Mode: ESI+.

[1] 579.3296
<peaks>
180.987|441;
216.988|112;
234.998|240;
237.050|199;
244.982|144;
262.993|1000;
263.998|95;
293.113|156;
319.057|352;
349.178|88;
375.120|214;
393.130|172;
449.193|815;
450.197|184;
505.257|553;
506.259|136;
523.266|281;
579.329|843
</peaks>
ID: Best ion formula, uncertain: C28H52O10P+. (p = 0.67). Retention time: 5.3 min.
Peak assignments: 180.987 C4H6O6P+ | 216.988 C7H6O6P+ | 234.998 C7H8O7P+ | 237.050 C8H14O6P+ | 244.982 C8H6O7P+ | 262.993 C8H8O8P+ | 349.178 C16H30O6P+ | 393.130 C16H26O9P+ (C12H26O lost) | 449.193 C20H34O9P+ (C8H18O lost) | 505.257 C24H42O9P+ (C4H10O lost) | 523.266 C24H44O10P+ (C4H8 lost) | 579.329 precursor

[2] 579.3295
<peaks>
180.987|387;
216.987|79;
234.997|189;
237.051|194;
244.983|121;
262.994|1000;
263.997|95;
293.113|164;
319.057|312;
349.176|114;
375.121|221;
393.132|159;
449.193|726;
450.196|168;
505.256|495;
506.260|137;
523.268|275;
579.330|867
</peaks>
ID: Best ion formula, uncertain: C28H52O10P+. (p = 0.67). Retention time: 5.3 min.
Peak assignments: 216.987 C7H6O6P+ | 234.997 C7H8O7P+ | 237.051 C8H14O6P+ | 244.983 C8H6O7P+ | 349.176 C16H30O6P+ | 393.132 C16H26O9P+ (C12H26O lost) | 449.193 C20H34O9P+ (C8H18O lost) | 505.256 C24H42O9P+ (C4H10O lost) | 523.268 C24H44O10P+ (C4H8 lost) | 579.330 precursor

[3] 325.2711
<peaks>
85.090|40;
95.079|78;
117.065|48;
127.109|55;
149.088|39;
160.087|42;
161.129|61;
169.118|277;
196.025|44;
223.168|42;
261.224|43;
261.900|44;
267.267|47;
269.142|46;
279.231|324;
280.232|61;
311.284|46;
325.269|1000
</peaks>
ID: Best ion formula, uncertain: C20H37O3+. A better scan would help confirm this. Retention time: 5.3 min.

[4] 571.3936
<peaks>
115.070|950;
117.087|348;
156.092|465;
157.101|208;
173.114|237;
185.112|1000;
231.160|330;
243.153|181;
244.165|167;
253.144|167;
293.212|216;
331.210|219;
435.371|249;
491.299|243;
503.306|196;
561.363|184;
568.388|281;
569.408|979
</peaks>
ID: Low-mass fragments fit 157.101 C12H13+. Retention time: 5.3 min.

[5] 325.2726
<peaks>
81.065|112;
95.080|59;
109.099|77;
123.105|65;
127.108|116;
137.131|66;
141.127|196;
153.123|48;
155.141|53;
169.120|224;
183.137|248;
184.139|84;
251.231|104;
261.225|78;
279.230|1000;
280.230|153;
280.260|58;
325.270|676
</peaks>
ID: Ion C20H37O3+, likely [M+H]+ of C20H36O3; structure open. (p = 0.86). Retention time: 5.4 min.
Peak assignments: 137.131 C10H17+ (C10H20O3 lost) | 141.127 C9H17O+ (C11H20O2 lost) | 155.141 C10H19O+ (C10H18O2 lost) | 169.120 C10H17O2+ (C10H20O lost) | 183.137 C11H19O2+ (C9H18O lost) | 279.230 C18H31O2+ (C2H6O lost) | 325.270 precursor

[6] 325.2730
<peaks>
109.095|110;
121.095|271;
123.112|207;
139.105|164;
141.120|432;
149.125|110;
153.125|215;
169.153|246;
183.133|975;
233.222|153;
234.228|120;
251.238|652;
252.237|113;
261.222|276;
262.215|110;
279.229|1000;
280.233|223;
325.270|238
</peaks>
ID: Ion C20H37O3+, likely [M+H]+ of C20H36O3; structure open. Retention time: 5.4 min.

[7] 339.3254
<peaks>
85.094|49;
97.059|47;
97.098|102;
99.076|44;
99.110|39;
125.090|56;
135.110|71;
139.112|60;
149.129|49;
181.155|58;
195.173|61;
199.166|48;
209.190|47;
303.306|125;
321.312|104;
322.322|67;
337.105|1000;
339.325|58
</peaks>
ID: Best ion formula, uncertain: C22H43O2+. Some main peaks are unassigned, so the spectrum may be mixed. Retention time: 5.4 min.

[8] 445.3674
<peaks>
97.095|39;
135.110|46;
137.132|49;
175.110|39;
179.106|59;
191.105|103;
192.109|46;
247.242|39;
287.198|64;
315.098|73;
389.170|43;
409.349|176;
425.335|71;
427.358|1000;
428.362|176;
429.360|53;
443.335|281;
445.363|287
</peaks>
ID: Best ion formula, uncertain: C29H49O3+. (p = 0.85). Retention time: 5.4 min.
Peak assignments: 137.132 C10H17+ | 179.106 C11H15O2+ | 191.105 C12H15O2+ | 287.198 C19H27O2+ (C10H22O lost) | 427.358 C29H47O2+ (H2O lost) | 445.363 precursor

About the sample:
Organism or sample type: Homo sapiens
Instrument: maXis
Study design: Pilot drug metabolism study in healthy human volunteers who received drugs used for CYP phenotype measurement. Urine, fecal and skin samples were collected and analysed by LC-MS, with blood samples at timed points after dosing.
Sample: material: skin; clinical group: healthy
Dataset: DrugMetabolism
